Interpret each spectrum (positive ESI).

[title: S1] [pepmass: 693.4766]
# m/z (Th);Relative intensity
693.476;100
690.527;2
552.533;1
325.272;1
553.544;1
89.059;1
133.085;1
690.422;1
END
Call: Tentative composition C36H69O12+. A better scan would help confirm this. tR 6.6 min.

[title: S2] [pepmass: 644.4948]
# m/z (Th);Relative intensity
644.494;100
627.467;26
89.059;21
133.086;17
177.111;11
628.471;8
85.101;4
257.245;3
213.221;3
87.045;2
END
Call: Likely formula C32H66O11 ([M+NH4]+, ion C32H70NO11+). Class: Organooxygen compounds. A better scan would help confirm this. Estimated probability 0.91. tR 6.6 min.
Annotated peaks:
85.101 = C6H13+
89.059 = C4H9O2+
213.221 = C14H29O+
627.467 = C32H67O11+ loss of NH3
644.494 = precursor
Structure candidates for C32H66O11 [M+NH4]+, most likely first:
CCCCCCCCCCCCOCCOCCOCCOCCOCCOCCOCCOCCOCCOCCO 0.46
none of these 0.54

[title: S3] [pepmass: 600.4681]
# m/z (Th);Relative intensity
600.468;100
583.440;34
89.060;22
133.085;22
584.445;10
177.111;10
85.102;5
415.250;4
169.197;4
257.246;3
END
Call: Tentatively Polidocanol, CCCCCCCCCCCCOCCOCCOCCOCCOCCOCCOCCOCCOCCO or a related isomer (C30H62O10, [M+NH4]+). Class: Organooxygen compounds. Estimated probability 0.56. tR 6.6 min.
Annotated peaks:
89.060 = C4H9O2+
257.246 = C16H33O2+
415.250 = C18H39O10+
583.440 = C30H63O10+ loss of NH3
600.468 = precursor
Structure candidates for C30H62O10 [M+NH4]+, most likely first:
Polidocanol, CCCCCCCCCCCCOCCOCCOCCOCCOCCOCCOCCOCCOCCO 0.56
none of these 0.44

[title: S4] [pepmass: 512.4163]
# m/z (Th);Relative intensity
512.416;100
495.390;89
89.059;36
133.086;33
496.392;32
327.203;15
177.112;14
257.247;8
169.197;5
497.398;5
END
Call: Tentatively Dodecylheptaglycol, CCCCCCCCCCCCOCCOCCOCCOCCOCCOCCOCCO or a related isomer (C26H54O8, [M+NH4]+). Class: Organooxygen compounds. Estimated probability 0.69. tR 6.7 min.
Annotated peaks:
89.059 = C4H9O2+
257.247 = C16H33O2+
495.390 = C26H55O8+ loss of NH3
512.416 = precursor
Structure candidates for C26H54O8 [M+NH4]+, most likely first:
Dodecylheptaglycol, CCCCCCCCCCCCOCCOCCOCCOCCOCCOCCOCCO 0.69
none of these 0.31

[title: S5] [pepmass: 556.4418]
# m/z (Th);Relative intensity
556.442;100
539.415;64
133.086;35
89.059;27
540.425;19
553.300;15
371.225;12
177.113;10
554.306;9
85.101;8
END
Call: Tentatively Octaethylene glycol monododecyl ether, CCCCCCCCCCCCOCCOCCOCCOCCOCCOCCOCCOCCO or a related isomer (C28H58O9, [M+NH4]+). Estimated probability 0.61. tR 6.7 min.
Annotated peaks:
85.101 = C6H13+
89.059 = C4H9O2+
371.225 = C16H35O9+
539.415 = C28H59O9+ loss of NH3
556.442 = precursor
Structure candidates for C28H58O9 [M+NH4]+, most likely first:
Octaethylene glycol monododecyl ether, CCCCCCCCCCCCOCCOCCOCCOCCOCCOCCOCCOCCO 0.61
none of these 0.39

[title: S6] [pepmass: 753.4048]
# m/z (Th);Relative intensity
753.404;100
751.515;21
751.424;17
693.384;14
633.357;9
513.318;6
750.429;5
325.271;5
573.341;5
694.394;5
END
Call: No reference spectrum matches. No formula scored well. Losses from the precursor: C2H4O2 to 693.384, C6H12O6 to 573.341. tR 6.7 min.

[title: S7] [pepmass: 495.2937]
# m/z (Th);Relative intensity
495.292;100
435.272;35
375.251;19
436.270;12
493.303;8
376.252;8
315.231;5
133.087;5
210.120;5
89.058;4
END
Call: Tentative composition C25H44NaO8+. A better scan would help confirm this. Estimated probability 0.82. tR 6.7 min.
Annotated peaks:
315.231 = C19H32NaO2+
495.292 = precursor

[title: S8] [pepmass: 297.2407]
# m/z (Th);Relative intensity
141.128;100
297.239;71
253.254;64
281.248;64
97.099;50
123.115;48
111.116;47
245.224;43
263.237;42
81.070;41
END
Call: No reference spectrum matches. No formula scored well. Low-mass fragments fit 111.116 C8H15+, 81.070 C6H9+. tR 6.7 min.

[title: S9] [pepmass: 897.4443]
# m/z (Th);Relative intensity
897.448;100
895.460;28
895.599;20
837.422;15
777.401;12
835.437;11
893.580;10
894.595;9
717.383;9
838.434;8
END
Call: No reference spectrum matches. No formula scored well. Losses from the precursor: C2H4O2 to 837.422, C6H12O6 to 717.383. tR 6.8 min.

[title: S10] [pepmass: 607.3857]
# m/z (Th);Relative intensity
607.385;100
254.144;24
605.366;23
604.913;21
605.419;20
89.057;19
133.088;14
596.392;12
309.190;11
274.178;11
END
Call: Tentative composition C32H56NaO9+. Another ion of the same compound would help confirm this. tR 6.8 min.

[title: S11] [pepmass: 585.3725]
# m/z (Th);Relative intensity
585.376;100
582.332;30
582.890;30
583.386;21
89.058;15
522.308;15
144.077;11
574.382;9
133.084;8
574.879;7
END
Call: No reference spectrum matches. No formula scored well. tR 6.8 min.

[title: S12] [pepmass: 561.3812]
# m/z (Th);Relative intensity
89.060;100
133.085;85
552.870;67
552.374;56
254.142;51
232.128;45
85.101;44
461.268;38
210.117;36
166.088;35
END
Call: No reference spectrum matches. No formula scored well. Low-mass fragments fit 89.060 C4H9O2+, 85.101 C6H13+. tR 6.8 min.

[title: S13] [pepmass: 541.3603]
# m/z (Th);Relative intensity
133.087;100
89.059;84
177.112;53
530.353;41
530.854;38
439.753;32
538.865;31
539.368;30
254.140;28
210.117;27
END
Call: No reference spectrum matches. No formula scored well. Low-mass fragments fit 89.059 C4H9O2+. tR 6.8 min.

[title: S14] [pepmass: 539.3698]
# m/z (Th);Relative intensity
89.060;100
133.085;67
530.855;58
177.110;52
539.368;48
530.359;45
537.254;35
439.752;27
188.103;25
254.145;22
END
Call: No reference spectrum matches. No formula scored well. Low-mass fragments fit 89.060 C4H9O2+. tR 6.8 min.

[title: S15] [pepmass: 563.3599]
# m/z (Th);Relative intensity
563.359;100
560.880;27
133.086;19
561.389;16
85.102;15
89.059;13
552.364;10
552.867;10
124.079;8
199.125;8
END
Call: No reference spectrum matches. No formula scored well. Low-mass fragments fit 89.059 C4H9O2+, 85.102 C6H13+. tR 6.8 min.

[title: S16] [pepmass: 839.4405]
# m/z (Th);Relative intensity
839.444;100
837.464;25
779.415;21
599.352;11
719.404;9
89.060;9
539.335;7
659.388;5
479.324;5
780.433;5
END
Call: Tentative composition C41H68NaO16+. Estimated probability 0.60. tR 6.8 min.
Annotated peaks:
89.060 = C4H9O2+
539.335 = C31H48NaO6+
599.352 = C33H52NaO8+
779.415 = C39H64NaO14+ loss of C2H4O2
839.444 = precursor

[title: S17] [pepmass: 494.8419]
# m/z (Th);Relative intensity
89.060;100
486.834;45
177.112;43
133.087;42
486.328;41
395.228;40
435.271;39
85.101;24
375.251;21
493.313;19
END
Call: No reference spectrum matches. No formula scored well. Low-mass fragments fit 89.060 C4H9O2+, 85.101 C6H13+. tR 6.8 min.

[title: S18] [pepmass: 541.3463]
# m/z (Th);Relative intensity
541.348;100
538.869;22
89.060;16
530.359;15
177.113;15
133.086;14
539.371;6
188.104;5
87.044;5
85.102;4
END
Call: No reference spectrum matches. No formula scored well. Low-mass fragments fit 89.060 C4H9O2+, 87.044 C4H7O2+, 85.102 C6H13+. tR 6.8 min.

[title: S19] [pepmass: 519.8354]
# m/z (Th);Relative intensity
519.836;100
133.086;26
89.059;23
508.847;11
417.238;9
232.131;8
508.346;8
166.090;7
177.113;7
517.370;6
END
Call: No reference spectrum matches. No formula scored well. Low-mass fragments fit 89.059 C4H9O2+. tR 6.8 min.

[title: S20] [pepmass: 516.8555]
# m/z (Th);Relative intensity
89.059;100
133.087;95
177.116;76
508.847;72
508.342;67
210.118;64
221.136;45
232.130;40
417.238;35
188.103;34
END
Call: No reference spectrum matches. No formula scored well. Low-mass fragments fit 89.059 C4H9O2+. tR 6.8 min.

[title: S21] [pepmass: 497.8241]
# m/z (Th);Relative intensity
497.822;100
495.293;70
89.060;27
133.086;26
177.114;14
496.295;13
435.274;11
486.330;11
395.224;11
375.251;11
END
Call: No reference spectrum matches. No formula scored well. Low-mass fragments fit 89.060 C4H9O2+. tR 6.8 min.

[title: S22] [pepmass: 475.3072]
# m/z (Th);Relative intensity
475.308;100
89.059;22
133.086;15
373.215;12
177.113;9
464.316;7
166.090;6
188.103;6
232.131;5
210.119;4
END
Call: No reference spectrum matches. No formula scored well. Low-mass fragments fit 89.059 C4H9O2+. tR 6.8 min.

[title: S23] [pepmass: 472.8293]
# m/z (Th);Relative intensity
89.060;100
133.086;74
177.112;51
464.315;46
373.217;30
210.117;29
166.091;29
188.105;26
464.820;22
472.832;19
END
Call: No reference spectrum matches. No formula scored well. Low-mass fragments fit 89.060 C4H9O2+. tR 6.8 min.

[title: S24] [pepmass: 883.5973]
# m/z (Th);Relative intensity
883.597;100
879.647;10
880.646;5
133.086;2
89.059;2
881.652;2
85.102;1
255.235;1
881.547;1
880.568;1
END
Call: Tentative composition C43H88NaO16+. Another ion of the same compound would help confirm this. tR 6.8 min.

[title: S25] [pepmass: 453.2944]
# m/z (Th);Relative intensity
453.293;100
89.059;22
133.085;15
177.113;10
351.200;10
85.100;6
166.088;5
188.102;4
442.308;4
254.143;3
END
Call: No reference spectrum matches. No formula scored well. Low-mass fragments fit 89.059 C4H9O2+, 85.100 C6H13+. tR 6.9 min.

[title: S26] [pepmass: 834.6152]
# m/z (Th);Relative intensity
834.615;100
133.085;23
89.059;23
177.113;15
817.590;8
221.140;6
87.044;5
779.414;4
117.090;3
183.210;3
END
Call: Tentative composition C41H88NO15+. Estimated probability 0.68. tR 6.9 min.
Annotated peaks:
87.044 = C4H7O2+
89.059 = C4H9O2+
117.090 = C6H13O2+
183.210 = C13H27+
221.140 = C13H19NO2+•
817.590 = C41H85O15+ loss of NH3
834.615 = precursor

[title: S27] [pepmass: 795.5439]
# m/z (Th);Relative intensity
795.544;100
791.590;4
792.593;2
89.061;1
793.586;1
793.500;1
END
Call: Tentative composition C39H80NaO14+. Another ion of the same compound would help confirm this. tR 6.9 min.

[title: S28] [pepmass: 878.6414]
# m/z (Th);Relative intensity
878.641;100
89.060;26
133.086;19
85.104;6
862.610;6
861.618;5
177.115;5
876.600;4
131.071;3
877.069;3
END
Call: Tentative composition C43H92NO16+. Estimated probability 0.58. tR 6.9 min.
Annotated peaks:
89.060 = C4H9O2+
131.071 = C6H11O3+
861.618 = C43H89O16+ loss of NH3
862.610 = C42H88NO16+ loss of CH4
878.641 = precursor

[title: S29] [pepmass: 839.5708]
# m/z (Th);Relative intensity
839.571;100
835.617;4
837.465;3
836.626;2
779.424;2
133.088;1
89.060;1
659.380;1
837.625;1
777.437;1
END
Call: Tentative composition C41H84NaO15+. Another ion of the same compound would help confirm this. tR 6.9 min.

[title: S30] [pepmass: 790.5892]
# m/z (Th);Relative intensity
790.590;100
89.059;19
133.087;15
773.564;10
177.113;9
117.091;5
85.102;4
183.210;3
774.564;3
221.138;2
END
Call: Likely formula C39H80O14 ([M+NH4]+, ion C39H84NO14+). Class: Organooxygen compounds. Estimated probability 0.89. tR 6.9 min.
Annotated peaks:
85.102 = C6H13+
89.059 = C4H9O2+
117.091 = C6H13O2+
183.210 = C13H27+
221.138 = C10H21O5+
773.564 = C39H81O14+ loss of NH3
790.590 = precursor
Structure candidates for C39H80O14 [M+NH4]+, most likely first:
CCCCCCCCCCCCCOCCOCCOCCOCCOCCOCCOCCOCCOCCOCCOCCOCCOCCO 0.37
CC(C)CCCCCCCCCCOCCOCCOCCOCCOCCOCCOCCOCCOCCOCCOCCOCCOCCO 0.06
none of these 0.57

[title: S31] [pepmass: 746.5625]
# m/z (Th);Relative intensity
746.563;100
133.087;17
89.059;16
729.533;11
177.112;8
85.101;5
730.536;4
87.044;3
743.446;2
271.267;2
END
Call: Likely formula C37H76O13 ([M+NH4]+, ion C37H80NO13+). Class: Organooxygen compounds. Estimated probability 0.93. tR 6.9 min.
Annotated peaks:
85.101 = C6H13+
87.044 = C4H7O2+
89.059 = C4H9O2+
729.533 = C37H77O13+ loss of NH3
746.563 = precursor
Structure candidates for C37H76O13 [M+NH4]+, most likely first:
CCCCCCCCCCCCCOCCOCCOCCOCCOCCOCCOCCOCCOCCOCCOCCOCCO 0.34
CC(C)CCCCCCCCCCOCCOCCOCCOCCOCCOCCOCCOCCOCCOCCOCCOCCO 0.06
none of these 0.60

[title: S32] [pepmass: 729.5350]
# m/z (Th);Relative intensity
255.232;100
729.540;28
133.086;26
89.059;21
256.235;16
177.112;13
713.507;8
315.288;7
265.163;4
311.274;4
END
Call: Likely formula C37H76O13 ([M+H]+, ion C37H77O13+). Estimated probability 0.73. tR 6.9 min.
Annotated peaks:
89.059 = C4H9O2+
255.232 = C16H31O2+
265.163 = C12H25O6+
311.274 = C23H35+
315.288 = C19H39O3+
713.507 = C36H73O13+ loss of CH4
729.540 = precursor
Structure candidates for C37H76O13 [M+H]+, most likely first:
CCCCCCCCCCCCCOCCOCCOCCOCCOCCOCCOCCOCCOCCOCCOCCOCCO 0.30
none of these 0.70

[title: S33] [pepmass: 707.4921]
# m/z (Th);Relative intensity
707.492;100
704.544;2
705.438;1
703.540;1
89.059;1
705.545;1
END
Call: Tentative composition C35H72NaO12+. Another ion of the same compound would help confirm this. tR 6.9 min.

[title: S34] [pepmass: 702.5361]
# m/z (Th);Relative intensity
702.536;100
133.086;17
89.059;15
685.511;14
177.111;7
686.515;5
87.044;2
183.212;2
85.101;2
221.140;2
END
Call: Tentatively CCCCCCCCCCCCCOCCOCCOCCOCCOCCOCCOCCOCCOCCOCCOCCO or a related isomer (C35H72O12, [M+NH4]+). Class: Organooxygen compounds. Estimated probability 0.52. tR 6.9 min.
Annotated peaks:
85.101 = C6H13+
87.044 = C4H7O2+
89.059 = C4H9O2+
221.140 = C13H19NO2+•
685.511 = C35H73O12+ loss of NH3
702.536 = precursor
Structure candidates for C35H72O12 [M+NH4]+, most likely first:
CCCCCCCCCCCCCOCCOCCOCCOCCOCCOCCOCCOCCOCCOCCOCCO 0.41
CC(C)CCCCCCCCCCOCCOCCOCCOCCOCCOCCOCCOCCOCCOCCOCCO 0.07
none of these 0.52

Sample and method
Species: Homo sapiens
MS platform: maXis impact HD
Study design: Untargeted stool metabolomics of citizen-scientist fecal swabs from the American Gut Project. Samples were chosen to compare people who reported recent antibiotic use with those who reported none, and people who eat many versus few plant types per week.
Material: stool (fecal swab)
Extract: 90% ethanol-water
Method: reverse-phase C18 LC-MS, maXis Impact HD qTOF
Dataset: American Gut Phase 1 - Metabolomics
Keywords: human, stool, fecal, metabolome
